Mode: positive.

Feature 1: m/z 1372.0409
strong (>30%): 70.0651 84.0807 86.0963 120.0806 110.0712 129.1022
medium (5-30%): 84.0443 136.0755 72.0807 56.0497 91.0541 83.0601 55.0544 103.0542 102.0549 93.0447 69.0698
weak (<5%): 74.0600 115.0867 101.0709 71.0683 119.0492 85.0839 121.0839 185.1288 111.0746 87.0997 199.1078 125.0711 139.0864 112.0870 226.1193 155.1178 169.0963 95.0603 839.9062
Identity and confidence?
Low-mass fragments fit 136.0755 C8H10NO+, 129.1022 C6H13N2O+, 120.0806 C8H10N+, 110.0712 C5H8N3+, 103.0542 C8H7+, 102.0549 C4H8NO2+, 93.0447 C5H5N2+, 91.0541 C7H7+, 86.0963 C5H12N+, 84.0807 C5H10N+, 84.0443 C4H6NO+, 83.0601 C4H7N2+, 72.0807 C4H10N+, 70.0651 C4H8N+, 69.0698 C5H9+, 56.0497 C3H6N+, 55.0544 C4H7+. Often a marker: 136.0755 (tyrosine immonium), 120.0806 (phenylalanine immonium), 110.0712 (histidine immonium); isomers are possible. Formula: undetermined. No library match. Elutes at 4.8 min.

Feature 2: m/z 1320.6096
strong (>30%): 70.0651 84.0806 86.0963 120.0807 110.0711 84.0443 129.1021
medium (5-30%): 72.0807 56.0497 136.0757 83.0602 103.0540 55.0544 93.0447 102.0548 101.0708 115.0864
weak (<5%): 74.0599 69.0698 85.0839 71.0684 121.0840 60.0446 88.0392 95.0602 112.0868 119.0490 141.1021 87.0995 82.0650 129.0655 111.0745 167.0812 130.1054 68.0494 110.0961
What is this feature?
Low-mass fragments fit 136.0757 C8H10NO+, 129.1021 C6H13N2O+, 120.0807 C8H10N+, 115.0864 C5H11N2O+, 110.0711 C5H8N3+, 103.0540 C8H7+, 102.0548 C4H8NO2+, 101.0708 C4H9N2O+, 93.0447 C5H5N2+, 86.0963 C5H12N+, 84.0806 C5H10N+, 84.0443 C4H6NO+, 83.0602 C4H7N2+, 72.0807 C4H10N+, 70.0651 C4H8N+, 56.0497 C3H6N+, 55.0544 C4H7+. Often a marker: 136.0757 (tyrosine immonium), 120.0807 (phenylalanine immonium), 110.0711 (histidine immonium); isomers are possible. Formula: undetermined. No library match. Elutes at 4.8 min.

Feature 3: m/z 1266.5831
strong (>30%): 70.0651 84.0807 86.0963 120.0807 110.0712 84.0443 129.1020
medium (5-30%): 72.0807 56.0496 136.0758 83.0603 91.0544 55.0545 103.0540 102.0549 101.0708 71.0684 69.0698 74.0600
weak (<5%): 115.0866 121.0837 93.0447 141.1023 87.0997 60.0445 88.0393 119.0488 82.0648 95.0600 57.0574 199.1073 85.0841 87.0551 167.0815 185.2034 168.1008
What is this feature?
Low-mass fragments fit 136.0758 C8H10NO+, 129.1020 C6H13N2O+, 120.0807 C8H10N+, 110.0712 C5H8N3+, 103.0540 C8H7+, 102.0549 C4H8NO2+, 101.0708 C4H9N2O+, 91.0544 C7H7+, 86.0963 C5H12N+, 84.0807 C5H10N+, 84.0443 C4H6NO+, 83.0603 C4H7N2+, 74.0600 C3H8NO+, 72.0807 C4H10N+, 70.0651 C4H8N+, 69.0698 C5H9+, 56.0496 C3H6N+, 55.0545 C4H7+. Often a marker: 136.0758 (tyrosine immonium), 120.0807 (phenylalanine immonium), 110.0712 (histidine immonium); isomers are possible. Formula: undetermined. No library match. Elutes at 4.8 min.

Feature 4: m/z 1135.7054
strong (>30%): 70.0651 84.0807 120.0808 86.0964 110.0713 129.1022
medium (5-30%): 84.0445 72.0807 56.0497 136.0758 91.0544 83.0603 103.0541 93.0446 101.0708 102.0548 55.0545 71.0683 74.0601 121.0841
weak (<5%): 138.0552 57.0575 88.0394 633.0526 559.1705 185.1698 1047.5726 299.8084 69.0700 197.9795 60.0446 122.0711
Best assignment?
Low-mass fragments fit 136.0758 C8H10NO+, 129.1022 C6H13N2O+, 120.0808 C8H10N+, 110.0713 C5H8N3+, 103.0541 C8H7+, 102.0548 C4H8NO2+, 101.0708 C4H9N2O+, 93.0446 C5H5N2+, 91.0544 C7H7+, 86.0964 C5H12N+, 84.0807 C5H10N+, 84.0445 C4H6NO+, 83.0603 C4H7N2+, 74.0601 C3H8NO+, 72.0807 C4H10N+, 70.0651 C4H8N+, 56.0497 C3H6N+, 55.0545 C4H7+. Often a marker: 120.0808 (phenylalanine immonium), 110.0713 (histidine immonium), 86.0964 (leucine or isoleucine immonium); isomers are possible. Formula: undetermined. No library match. Elutes at 4.9 min.

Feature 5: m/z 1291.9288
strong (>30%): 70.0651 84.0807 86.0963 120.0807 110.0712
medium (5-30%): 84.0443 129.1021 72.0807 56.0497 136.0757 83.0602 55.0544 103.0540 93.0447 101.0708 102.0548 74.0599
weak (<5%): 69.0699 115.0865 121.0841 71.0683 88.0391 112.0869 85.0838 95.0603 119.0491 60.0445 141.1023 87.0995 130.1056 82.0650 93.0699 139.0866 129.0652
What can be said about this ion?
Low-mass fragments fit 136.0757 C8H10NO+, 129.1021 C6H13N2O+, 120.0807 C8H10N+, 110.0712 C5H8N3+, 103.0540 C8H7+, 102.0548 C4H8NO2+, 101.0708 C4H9N2O+, 93.0447 C5H5N2+, 86.0963 C5H12N+, 84.0807 C5H10N+, 84.0443 C4H6NO+, 83.0602 C4H7N2+, 74.0599 C3H8NO+, 72.0807 C4H10N+, 70.0651 C4H8N+, 56.0497 C3H6N+, 55.0544 C4H7+. Often a marker: 136.0757 (tyrosine immonium), 120.0807 (phenylalanine immonium), 110.0712 (histidine immonium); isomers are possible. Formula: undetermined. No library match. Elutes at 4.9 min.

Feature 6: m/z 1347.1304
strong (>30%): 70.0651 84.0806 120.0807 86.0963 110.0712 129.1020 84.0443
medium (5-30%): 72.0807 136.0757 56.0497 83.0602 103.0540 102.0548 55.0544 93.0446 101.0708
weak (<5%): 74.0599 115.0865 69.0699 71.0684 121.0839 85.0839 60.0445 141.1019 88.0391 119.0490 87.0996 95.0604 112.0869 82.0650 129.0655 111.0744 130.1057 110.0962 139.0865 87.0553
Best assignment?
Low-mass fragments fit 136.0757 C8H10NO+, 129.1020 C6H13N2O+, 120.0807 C8H10N+, 110.0712 C5H8N3+, 103.0540 C8H7+, 102.0548 C4H8NO2+, 101.0708 C4H9N2O+, 93.0446 C5H5N2+, 86.0963 C5H12N+, 84.0806 C5H10N+, 84.0443 C4H6NO+, 83.0602 C4H7N2+, 72.0807 C4H10N+, 70.0651 C4H8N+, 56.0497 C3H6N+, 55.0544 C4H7+. Often a marker: 136.0757 (tyrosine immonium), 120.0807 (phenylalanine immonium), 110.0712 (histidine immonium); isomers are possible. Formula: undetermined. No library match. Elutes at 4.9 min.

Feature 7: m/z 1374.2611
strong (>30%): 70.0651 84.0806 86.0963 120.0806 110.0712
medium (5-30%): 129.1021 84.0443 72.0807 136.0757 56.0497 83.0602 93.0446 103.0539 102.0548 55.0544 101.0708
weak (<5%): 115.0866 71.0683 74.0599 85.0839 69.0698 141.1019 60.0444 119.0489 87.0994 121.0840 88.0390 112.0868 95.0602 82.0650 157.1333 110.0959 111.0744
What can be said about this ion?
Low-mass fragments fit 136.0757 C8H10NO+, 129.1021 C6H13N2O+, 120.0806 C8H10N+, 110.0712 C5H8N3+, 103.0539 C8H7+, 102.0548 C4H8NO2+, 101.0708 C4H9N2O+, 93.0446 C5H5N2+, 86.0963 C5H12N+, 84.0806 C5H10N+, 84.0443 C4H6NO+, 83.0602 C4H7N2+, 72.0807 C4H10N+, 70.0651 C4H8N+, 56.0497 C3H6N+, 55.0544 C4H7+. Often a marker: 136.0757 (tyrosine immonium), 120.0806 (phenylalanine immonium), 110.0712 (histidine immonium); isomers are possible. Formula: undetermined. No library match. Elutes at 4.9 min.

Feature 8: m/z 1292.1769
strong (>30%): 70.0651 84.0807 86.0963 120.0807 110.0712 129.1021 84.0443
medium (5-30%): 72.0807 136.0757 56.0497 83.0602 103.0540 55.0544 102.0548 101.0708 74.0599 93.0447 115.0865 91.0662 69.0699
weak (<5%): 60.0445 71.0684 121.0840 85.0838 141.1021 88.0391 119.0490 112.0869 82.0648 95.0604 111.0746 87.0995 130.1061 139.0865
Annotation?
Low-mass fragments fit 136.0757 C8H10NO+, 129.1021 C6H13N2O+, 120.0807 C8H10N+, 115.0865 C5H11N2O+, 110.0712 C5H8N3+, 103.0540 C8H7+, 102.0548 C4H8NO2+, 101.0708 C4H9N2O+, 93.0447 C5H5N2+, 86.0963 C5H12N+, 84.0807 C5H10N+, 84.0443 C4H6NO+, 83.0602 C4H7N2+, 74.0599 C3H8NO+, 72.0807 C4H10N+, 70.0651 C4H8N+, 69.0699 C5H9+, 56.0497 C3H6N+, 55.0544 C4H7+. Often a marker: 136.0757 (tyrosine immonium), 120.0807 (phenylalanine immonium), 110.0712 (histidine immonium); isomers are possible. Formula: undetermined. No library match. Elutes at 4.9 min.

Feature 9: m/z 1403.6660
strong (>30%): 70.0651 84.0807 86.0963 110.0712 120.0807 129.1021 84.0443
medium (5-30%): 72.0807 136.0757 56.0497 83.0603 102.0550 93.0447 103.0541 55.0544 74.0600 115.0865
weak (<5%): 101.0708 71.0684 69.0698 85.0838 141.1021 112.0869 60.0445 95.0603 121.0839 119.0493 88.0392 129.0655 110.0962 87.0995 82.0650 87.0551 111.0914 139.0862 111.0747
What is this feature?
Low-mass fragments fit 136.0757 C8H10NO+, 129.1021 C6H13N2O+, 120.0807 C8H10N+, 115.0865 C5H11N2O+, 110.0712 C5H8N3+, 103.0541 C8H7+, 102.0550 C4H8NO2+, 93.0447 C5H5N2+, 86.0963 C5H12N+, 84.0807 C5H10N+, 84.0443 C4H6NO+, 83.0603 C4H7N2+, 74.0600 C3H8NO+, 72.0807 C4H10N+, 70.0651 C4H8N+, 56.0497 C3H6N+, 55.0544 C4H7+. Often a marker: 136.0757 (tyrosine immonium), 120.0807 (phenylalanine immonium), 110.0712 (histidine immonium); isomers are possible. Formula: undetermined. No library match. Elutes at 4.9 min.

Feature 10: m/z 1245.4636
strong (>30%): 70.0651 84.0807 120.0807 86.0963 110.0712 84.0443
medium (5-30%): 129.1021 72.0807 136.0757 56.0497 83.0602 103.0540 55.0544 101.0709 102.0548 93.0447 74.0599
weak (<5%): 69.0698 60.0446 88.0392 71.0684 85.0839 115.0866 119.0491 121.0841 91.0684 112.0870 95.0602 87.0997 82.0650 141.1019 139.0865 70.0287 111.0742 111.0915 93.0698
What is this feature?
Low-mass fragments fit 136.0757 C8H10NO+, 129.1021 C6H13N2O+, 120.0807 C8H10N+, 110.0712 C5H8N3+, 103.0540 C8H7+, 102.0548 C4H8NO2+, 101.0709 C4H9N2O+, 93.0447 C5H5N2+, 86.0963 C5H12N+, 84.0807 C5H10N+, 84.0443 C4H6NO+, 83.0602 C4H7N2+, 74.0599 C3H8NO+, 72.0807 C4H10N+, 70.0651 C4H8N+, 56.0497 C3H6N+, 55.0544 C4H7+. Often a marker: 136.0757 (tyrosine immonium), 120.0807 (phenylalanine immonium), 110.0712 (histidine immonium); isomers are possible. Formula: undetermined. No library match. Elutes at 4.9 min.

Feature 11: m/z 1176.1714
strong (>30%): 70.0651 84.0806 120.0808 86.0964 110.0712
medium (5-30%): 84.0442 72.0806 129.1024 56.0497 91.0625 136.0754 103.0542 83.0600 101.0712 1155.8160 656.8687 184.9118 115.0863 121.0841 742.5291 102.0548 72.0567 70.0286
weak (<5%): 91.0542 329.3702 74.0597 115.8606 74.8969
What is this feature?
Low-mass fragments fit 136.0754 C8H10NO+, 129.1024 C6H13N2O+, 120.0808 C8H10N+, 115.0863 C5H11N2O+, 110.0712 C5H8N3+, 103.0542 C8H7+, 102.0548 C4H8NO2+, 101.0712 C4H9N2O+, 86.0964 C5H12N+, 84.0806 C5H10N+, 84.0442 C4H6NO+, 83.0600 C4H7N2+, 72.0806 C4H10N+, 70.0651 C4H8N+, 70.0286 C3H4NO+, 56.0497 C3H6N+. Often a marker: 120.0808 (phenylalanine immonium), 110.0712 (histidine immonium), 86.0964 (leucine or isoleucine immonium); isomers are possible. Formula: undetermined. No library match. Elutes at 4.9 min.

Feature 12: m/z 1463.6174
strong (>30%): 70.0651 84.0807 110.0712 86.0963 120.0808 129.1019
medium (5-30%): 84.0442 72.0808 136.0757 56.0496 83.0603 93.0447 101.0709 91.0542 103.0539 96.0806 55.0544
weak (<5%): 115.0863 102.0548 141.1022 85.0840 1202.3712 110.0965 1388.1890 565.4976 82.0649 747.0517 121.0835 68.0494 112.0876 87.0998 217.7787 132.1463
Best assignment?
Low-mass fragments fit 136.0757 C8H10NO+, 129.1019 C6H13N2O+, 120.0808 C8H10N+, 110.0712 C5H8N3+, 103.0539 C8H7+, 101.0709 C4H9N2O+, 96.0806 C6H10N+, 93.0447 C5H5N2+, 91.0542 C7H7+, 86.0963 C5H12N+, 84.0807 C5H10N+, 84.0442 C4H6NO+, 83.0603 C4H7N2+, 72.0808 C4H10N+, 70.0651 C4H8N+, 56.0496 C3H6N+, 55.0544 C4H7+. Often a marker: 136.0757 (tyrosine immonium), 120.0808 (phenylalanine immonium), 110.0712 (histidine immonium); isomers are possible. Formula: undetermined. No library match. Elutes at 4.9 min.

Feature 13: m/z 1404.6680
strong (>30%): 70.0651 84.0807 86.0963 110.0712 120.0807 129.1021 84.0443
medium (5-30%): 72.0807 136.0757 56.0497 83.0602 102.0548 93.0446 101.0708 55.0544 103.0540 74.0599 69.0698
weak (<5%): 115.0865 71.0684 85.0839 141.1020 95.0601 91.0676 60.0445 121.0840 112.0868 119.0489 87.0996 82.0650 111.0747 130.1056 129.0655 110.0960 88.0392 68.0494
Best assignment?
Low-mass fragments fit 136.0757 C8H10NO+, 129.1021 C6H13N2O+, 120.0807 C8H10N+, 110.0712 C5H8N3+, 103.0540 C8H7+, 102.0548 C4H8NO2+, 101.0708 C4H9N2O+, 93.0446 C5H5N2+, 86.0963 C5H12N+, 84.0807 C5H10N+, 84.0443 C4H6NO+, 83.0602 C4H7N2+, 74.0599 C3H8NO+, 72.0807 C4H10N+, 70.0651 C4H8N+, 69.0698 C5H9+, 56.0497 C3H6N+, 55.0544 C4H7+. Often a marker: 136.0757 (tyrosine immonium), 120.0807 (phenylalanine immonium), 110.0712 (histidine immonium); isomers are possible. Formula: undetermined. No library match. Elutes at 4.8 min.

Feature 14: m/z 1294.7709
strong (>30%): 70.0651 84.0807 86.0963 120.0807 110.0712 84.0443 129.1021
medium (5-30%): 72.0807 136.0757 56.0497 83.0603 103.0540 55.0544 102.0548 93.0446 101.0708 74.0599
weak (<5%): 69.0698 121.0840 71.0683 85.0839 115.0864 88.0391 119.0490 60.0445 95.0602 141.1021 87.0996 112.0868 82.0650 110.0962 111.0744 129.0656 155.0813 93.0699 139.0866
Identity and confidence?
Low-mass fragments fit 136.0757 C8H10NO+, 129.1021 C6H13N2O+, 120.0807 C8H10N+, 110.0712 C5H8N3+, 103.0540 C8H7+, 102.0548 C4H8NO2+, 101.0708 C4H9N2O+, 93.0446 C5H5N2+, 86.0963 C5H12N+, 84.0807 C5H10N+, 84.0443 C4H6NO+, 83.0603 C4H7N2+, 74.0599 C3H8NO+, 72.0807 C4H10N+, 70.0651 C4H8N+, 56.0497 C3H6N+, 55.0544 C4H7+. Often a marker: 136.0757 (tyrosine immonium), 120.0807 (phenylalanine immonium), 110.0712 (histidine immonium); isomers are possible. Formula: undetermined. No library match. Elutes at 4.8 min.

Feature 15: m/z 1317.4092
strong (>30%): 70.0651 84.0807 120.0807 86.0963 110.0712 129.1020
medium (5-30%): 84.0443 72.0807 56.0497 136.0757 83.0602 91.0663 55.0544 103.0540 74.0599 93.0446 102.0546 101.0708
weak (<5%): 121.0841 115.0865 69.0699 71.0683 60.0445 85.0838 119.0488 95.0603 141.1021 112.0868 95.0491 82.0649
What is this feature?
Low-mass fragments fit 136.0757 C8H10NO+, 129.1020 C6H13N2O+, 120.0807 C8H10N+, 110.0712 C5H8N3+, 103.0540 C8H7+, 102.0546 C4H8NO2+, 101.0708 C4H9N2O+, 93.0446 C5H5N2+, 86.0963 C5H12N+, 84.0807 C5H10N+, 84.0443 C4H6NO+, 83.0602 C4H7N2+, 74.0599 C3H8NO+, 72.0807 C4H10N+, 70.0651 C4H8N+, 56.0497 C3H6N+, 55.0544 C4H7+. Often a marker: 120.0807 (phenylalanine immonium), 110.0712 (histidine immonium), 86.0963 (leucine or isoleucine immonium); isomers are possible. Formula: undetermined. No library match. Elutes at 4.9 min.

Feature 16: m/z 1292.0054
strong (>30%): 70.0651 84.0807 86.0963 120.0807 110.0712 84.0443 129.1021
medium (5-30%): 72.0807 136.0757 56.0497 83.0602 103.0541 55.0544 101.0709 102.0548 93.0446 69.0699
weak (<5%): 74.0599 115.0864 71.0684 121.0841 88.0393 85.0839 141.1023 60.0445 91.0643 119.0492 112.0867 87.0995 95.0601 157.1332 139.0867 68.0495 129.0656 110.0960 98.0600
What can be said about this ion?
Low-mass fragments fit 136.0757 C8H10NO+, 129.1021 C6H13N2O+, 120.0807 C8H10N+, 110.0712 C5H8N3+, 103.0541 C8H7+, 102.0548 C4H8NO2+, 101.0709 C4H9N2O+, 93.0446 C5H5N2+, 86.0963 C5H12N+, 84.0807 C5H10N+, 84.0443 C4H6NO+, 83.0602 C4H7N2+, 72.0807 C4H10N+, 70.0651 C4H8N+, 69.0699 C5H9+, 56.0497 C3H6N+, 55.0544 C4H7+. Often a marker: 136.0757 (tyrosine immonium), 120.0807 (phenylalanine immonium), 110.0712 (histidine immonium); isomers are possible. Formula: undetermined. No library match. Elutes at 4.9 min.

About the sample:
Species: Mus musculus
MS platform: Q Exactive
Extract: 70% methanol
Material: blood serum
Title: BAAT knockout mouse metabolome
Keywords: Mouse, bile acid, BAAT
MassIVE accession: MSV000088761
